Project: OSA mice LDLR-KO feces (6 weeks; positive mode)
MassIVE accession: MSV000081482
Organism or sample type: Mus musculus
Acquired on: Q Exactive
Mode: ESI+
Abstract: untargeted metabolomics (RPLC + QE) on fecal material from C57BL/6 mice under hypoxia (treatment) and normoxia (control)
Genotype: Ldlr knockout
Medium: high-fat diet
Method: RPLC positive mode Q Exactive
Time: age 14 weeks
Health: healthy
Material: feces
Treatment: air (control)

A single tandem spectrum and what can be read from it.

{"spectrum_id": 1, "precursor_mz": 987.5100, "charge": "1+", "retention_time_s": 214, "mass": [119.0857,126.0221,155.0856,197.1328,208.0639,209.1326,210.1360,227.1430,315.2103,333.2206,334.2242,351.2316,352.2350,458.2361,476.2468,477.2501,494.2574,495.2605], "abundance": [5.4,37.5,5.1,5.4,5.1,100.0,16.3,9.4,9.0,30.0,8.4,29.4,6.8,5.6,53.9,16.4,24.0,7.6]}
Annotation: Fragments with one fitting formula: 155.0856 C12H11+, 119.0857 C9H11+.
